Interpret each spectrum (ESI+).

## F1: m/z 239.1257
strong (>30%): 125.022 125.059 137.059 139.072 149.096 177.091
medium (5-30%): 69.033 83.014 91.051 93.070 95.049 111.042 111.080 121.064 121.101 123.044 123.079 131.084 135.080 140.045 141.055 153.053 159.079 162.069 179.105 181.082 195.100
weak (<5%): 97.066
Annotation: Tentative composition C11H20NaO4+. The call may need more than this one scan. Eluted at 3.0 min.

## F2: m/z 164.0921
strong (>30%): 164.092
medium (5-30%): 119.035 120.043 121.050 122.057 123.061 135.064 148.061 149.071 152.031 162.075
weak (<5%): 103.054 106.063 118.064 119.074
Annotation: Neutral losses: C2H7N to 119.035. By mass alone: 162.075 C6H12NO4+, 148.061 C6H6N5+, 119.035 C5H3N4+, 118.064 C8H8N+. Eluted at 0.4 min.

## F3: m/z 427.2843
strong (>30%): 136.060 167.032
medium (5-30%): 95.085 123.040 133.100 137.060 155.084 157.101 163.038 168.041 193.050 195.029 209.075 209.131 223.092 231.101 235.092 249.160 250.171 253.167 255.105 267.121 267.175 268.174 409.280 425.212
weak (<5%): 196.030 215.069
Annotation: By mass alone: 133.100 C10H13+, 95.085 C7H11+. Eluted at 3.1 min.

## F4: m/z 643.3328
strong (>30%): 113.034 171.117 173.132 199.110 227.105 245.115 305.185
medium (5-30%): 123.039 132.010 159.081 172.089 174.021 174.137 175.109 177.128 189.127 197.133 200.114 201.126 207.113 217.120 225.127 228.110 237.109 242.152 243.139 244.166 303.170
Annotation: By mass alone: 173.132 C13H17+, 113.034 C4H5N2O2+. Eluted at 4.2 min.

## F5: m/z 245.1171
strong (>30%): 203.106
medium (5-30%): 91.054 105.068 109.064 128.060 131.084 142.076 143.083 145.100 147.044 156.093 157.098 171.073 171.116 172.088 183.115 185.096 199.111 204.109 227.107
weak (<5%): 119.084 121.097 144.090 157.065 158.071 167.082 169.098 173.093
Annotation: Ion C15H17O3+, likely [M+H]+ of C15H16O3; structure open. Confidence 0.77. Eluted at 3.6 min.
Assigned peaks: 91.054 = C7H7+; 105.068 = C8H9+; 109.064 = C7H9O+; 119.084 = C9H11+; 131.084 = C10H11+; 142.076 = C11H10+•; 145.100 = C11H13+; 147.044 = C9H7O2+ (C6H10O lost); 156.093 = C12H12+•; 157.065 = C11H9O+ (C4H8O2 lost); 171.116 = C13H15+ (C2H2O3 lost); 172.088 = C12H12O+•; 185.096 = C13H13O+ (C2H4O2 lost); 199.111 = C14H15O+ (CH2O2 lost); 203.106 = C13H15O2+ (C2H2O lost)

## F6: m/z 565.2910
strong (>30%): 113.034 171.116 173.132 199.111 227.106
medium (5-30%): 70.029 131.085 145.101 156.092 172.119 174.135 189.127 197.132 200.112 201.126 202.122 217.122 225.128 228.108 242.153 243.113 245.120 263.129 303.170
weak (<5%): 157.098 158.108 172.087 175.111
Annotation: By mass alone: 173.132 C13H17+, 171.116 C13H15+, 145.101 C11H13+, 131.085 C10H11+, 113.034 C4H5N2O2+, 70.029 C3H4NO+. Eluted at 4.2 min.

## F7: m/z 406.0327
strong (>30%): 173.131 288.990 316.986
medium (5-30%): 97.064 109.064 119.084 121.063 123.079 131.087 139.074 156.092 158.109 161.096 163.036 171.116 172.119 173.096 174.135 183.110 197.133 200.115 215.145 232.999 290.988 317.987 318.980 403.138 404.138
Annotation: By mass alone: 173.131 C13H17+, 171.116 C13H15+, 109.064 C7H9O+, 97.064 C6H9O+. Eluted at 3.9 min.

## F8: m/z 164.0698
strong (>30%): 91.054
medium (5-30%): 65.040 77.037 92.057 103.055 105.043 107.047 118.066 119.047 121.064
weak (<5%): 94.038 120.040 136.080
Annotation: Neutral losses: CH3NO to 119.047. By mass alone: 121.064 C8H9O+, 91.054 C7H7+. Eluted at 2.6 min.

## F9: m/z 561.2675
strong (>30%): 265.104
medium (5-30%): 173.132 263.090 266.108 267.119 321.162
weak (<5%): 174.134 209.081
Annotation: Tentative composition C28H42NaO10+. Likely class: Carboxylic acids and derivatives. Confidence 0.54. Eluted at 3.0 min.
Assigned peaks: 173.132 = C13H17+; 263.090 = C14H15O5+; 265.104 = C12H18NaO5+; 267.119 = C12H20NaO5+

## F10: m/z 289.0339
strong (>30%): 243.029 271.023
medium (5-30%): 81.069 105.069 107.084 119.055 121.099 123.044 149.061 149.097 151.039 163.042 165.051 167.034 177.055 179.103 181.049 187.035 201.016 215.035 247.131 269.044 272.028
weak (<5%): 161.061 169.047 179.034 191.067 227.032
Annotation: Ion C14H9O7+, likely [M+H]+ of C14H8O7; structure open. Eluted at 3.8 min.

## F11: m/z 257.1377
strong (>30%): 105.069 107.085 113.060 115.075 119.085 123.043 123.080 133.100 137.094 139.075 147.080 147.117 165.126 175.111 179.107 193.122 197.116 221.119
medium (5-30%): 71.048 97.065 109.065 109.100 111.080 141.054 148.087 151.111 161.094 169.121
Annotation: Tentative composition C13H21O5+. This ion alone may not settle the call. Confidence 0.87. Eluted at 2.7 min.
Assigned peaks: 71.048 = C4H7O+; 97.065 = C6H9O+; 105.069 = C8H9+; 107.085 = C8H11+; 109.065 = C7H9O+; 109.100 = C8H13+; 111.080 = C7H11O+; 113.060 = C6H9O2+; 115.075 = C6H11O2+; 119.085 = C9H11+; 123.080 = C8H11O+; 133.100 = C10H13+; 139.075 = C8H11O2+; 141.054 = C7H9O3+; 147.080 = C10H11O+; 147.117 = C11H15+; 148.087 = C10H12O+•; 151.111 = C10H15O+; 165.126 = C11H17O+ (C2H4O4 lost); 169.121 = C10H17O2+ (C3H4O3 lost); 175.111 = C12H15O+ (CH6O4 lost); 193.122 = C12H17O2+ (CH2O2 + H2O lost); 197.116 = C11H17O3+ (C2H4O2 lost)

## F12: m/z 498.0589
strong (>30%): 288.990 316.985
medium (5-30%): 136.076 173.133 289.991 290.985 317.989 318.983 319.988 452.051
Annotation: Tentative composition C24H17ClNO9+. Confidence 0.56. Eluted at 4.0 min.
Assigned peaks: 136.076 = C8H10NO+; 318.983 = C11H8ClO9+; 452.051 = C23H15ClNO7+ (CH2O2 lost)

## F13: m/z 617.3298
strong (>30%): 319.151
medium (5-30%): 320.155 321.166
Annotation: Ranked ion formulas (unconfirmed): C32H50NaO10+ (score 0.53, explains 100%). The first would be C32H50O10 as [M+Na]+. Under C32H50NaO10+: fragments: 321.166 C16H26NaO5+, 319.151 C18H23O5+. Eluted at 2.8 min.

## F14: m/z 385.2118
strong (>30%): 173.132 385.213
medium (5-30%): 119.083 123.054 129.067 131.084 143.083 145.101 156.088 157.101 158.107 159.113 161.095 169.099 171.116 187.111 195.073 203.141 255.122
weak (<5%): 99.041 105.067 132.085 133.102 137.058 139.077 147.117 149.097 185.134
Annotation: Tentative composition C22H29N2O4+. Confidence 0.79. Eluted at 2.9 min.
Assigned peaks: 131.084 = C10H11+; 137.058 = C8H9O2+; 145.101 = C11H13+; 147.117 = C11H15+; 157.101 = C12H13+; 159.113 = C7H15N2O2+; 161.095 = C11H13O+; 171.116 = C13H15+; 173.132 = C13H17+; 187.111 = C13H15O+; 203.141 = C14H19O+; 385.213 = C22H29N2O4+ (precursor)

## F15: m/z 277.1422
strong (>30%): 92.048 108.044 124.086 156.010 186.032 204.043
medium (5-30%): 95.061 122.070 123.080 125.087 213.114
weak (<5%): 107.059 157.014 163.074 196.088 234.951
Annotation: By mass alone: 124.086 C6H10N3+, 123.080 C8H11O+, 122.070 C6H8N3+. Eluted at 2.5 min.

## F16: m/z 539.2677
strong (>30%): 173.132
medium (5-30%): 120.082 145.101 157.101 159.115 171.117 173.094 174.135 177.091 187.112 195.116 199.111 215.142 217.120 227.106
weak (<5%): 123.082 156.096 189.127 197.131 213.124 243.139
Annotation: By mass alone: 173.132 C13H17+, 157.101 C12H13+. Eluted at 4.1 min.

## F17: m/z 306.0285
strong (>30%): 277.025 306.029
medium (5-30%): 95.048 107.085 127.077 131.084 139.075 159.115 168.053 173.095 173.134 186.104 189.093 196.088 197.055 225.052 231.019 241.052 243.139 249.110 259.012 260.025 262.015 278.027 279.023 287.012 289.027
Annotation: By mass alone: 139.075 C8H11O2+. Eluted at 4.1 min.

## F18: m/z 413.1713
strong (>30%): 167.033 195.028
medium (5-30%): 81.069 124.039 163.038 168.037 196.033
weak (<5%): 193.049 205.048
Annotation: By mass alone: 124.039 C6H6NO2+, 81.069 C6H9+. Eluted at 2.9 min.

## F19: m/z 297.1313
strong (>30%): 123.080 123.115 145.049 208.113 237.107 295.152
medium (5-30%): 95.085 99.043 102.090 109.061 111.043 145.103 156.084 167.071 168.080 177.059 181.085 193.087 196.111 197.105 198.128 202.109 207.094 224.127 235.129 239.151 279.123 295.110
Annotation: By mass alone: 145.049 C6H9O4+, 123.080 C8H11O+, 111.043 C6H7O2+, 99.043 C5H7O2+, 95.085 C7H11+. Eluted at 2.7 min.

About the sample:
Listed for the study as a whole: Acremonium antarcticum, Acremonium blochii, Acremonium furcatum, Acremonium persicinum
Acquired on: impact HD
Preparation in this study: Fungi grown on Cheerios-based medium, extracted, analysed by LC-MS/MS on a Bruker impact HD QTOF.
Medium: Cheerios-based medium
Method: LC-MS/MS, Bruker impact HD
Study: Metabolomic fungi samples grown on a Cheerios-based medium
